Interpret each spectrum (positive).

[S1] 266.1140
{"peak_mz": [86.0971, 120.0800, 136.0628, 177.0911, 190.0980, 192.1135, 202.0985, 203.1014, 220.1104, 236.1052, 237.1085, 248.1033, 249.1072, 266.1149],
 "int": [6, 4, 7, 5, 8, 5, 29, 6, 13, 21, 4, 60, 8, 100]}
Likely formula C12H15N3O4 ([M+H]+, ion C12H16N3O4+). (p = 0.88). RT = 97 s.
Annotated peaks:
- 266.1149 C12H16N3O4+ precursor
- 248.1033 C12H14N3O3+ (H2O lost)
- 202.0985 C11H12N3O+ (CH2O2 + H2O lost)
- 192.1135 C10H14N3O+ (C2H2O3 lost)
- 190.0980 C10H12N3O+ (C2H4O3 lost)
- 177.0911 C11H13O2+ (CH3N3O2 lost)
- 136.0628 C7H8N2O+•
- 86.0971 C5H12N+

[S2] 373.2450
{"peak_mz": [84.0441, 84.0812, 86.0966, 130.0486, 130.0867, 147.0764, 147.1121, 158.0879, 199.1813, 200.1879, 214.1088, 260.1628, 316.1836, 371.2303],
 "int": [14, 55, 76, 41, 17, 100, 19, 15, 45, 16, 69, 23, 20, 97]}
Tentative composition C17H33N4O5+. This scan alone may not settle the call. (p = 0.79). RT = 97 s.
Annotated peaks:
- 214.1088 C10H16NO4+
- 199.1813 C11H23N2O+
- 147.1121 C6H15N2O2+
- 147.0764 C5H11N2O3+
- 130.0867 C6H12NO2+
- 86.0966 C5H12N+
- 84.0812 C5H10N+
- 84.0441 C4H6NO+
Chance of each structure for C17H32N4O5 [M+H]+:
- Ile-Ile-Gln, CCC(C)C(N)C(=O)NC(C(=O)NC(CCC(N)=O)C(=O)O)C(C)CC: 0.21
- Leu-Ile-Gln, CCC(C)C(NC(=O)C(N)CC(C)C)C(=O)NC(CCC(N)=O)C(=O)O: 0.08
- Leu-Leu-Gln, CC(C)CC(N)C(=O)NC(CC(C)C)C(=O)NC(CCC(N)=O)C(=O)O: 0.05
- Ile-Leu-Gln, CCC(C)C(N)C(=O)NC(CC(C)C)C(=O)NC(CCC(N)=O)C(=O)O: 0.05
- something else: 0.61

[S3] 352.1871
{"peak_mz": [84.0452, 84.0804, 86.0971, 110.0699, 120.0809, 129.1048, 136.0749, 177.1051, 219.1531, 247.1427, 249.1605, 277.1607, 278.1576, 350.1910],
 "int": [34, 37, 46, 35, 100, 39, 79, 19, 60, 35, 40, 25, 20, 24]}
Tentative composition C17H26N3O5+. (p = 0.81). RT = 97 s.
Annotated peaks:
- 249.1605 C14H21N2O2+
- 136.0749 C8H10NO+
- 120.0809 C8H10N+
- 86.0971 C5H12N+
- 84.0804 C5H10N+
- 84.0452 C4H6NO+
Chance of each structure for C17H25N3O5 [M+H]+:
- Leu-Tyr-Gly, CC(C)CC(N)C(=O)NC(Cc1ccc(O)cc1)C(=O)NCC(=O)O: 0.18
- Tyr-Leu-Gly, CC(C)CC(NC(=O)C(N)Cc1ccc(O)cc1)C(=O)NCC(=O)O: 0.14
- Tyr-Ile-Gly, CCC(C)C(NC(=O)C(N)Cc1ccc(O)cc1)C(=O)NCC(=O)O: 0.13
- Ile-Tyr-Gly, CCC(C)C(N)C(=O)NC(Cc1ccc(O)cc1)C(=O)NCC(=O)O: 0.04
- something else: 0.51

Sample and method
Sample origin: Eggerthella lenta
MS platform: maXis
Preparation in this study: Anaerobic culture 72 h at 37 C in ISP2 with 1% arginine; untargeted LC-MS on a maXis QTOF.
Setting: anaerobic, 37 C
Method: maXis
Time: 72 h
Medium: ISP2 with 1% arginine
Strain: 11C
Data set: UCSF E lenta cultures of 30 isolates
Keywords: culture
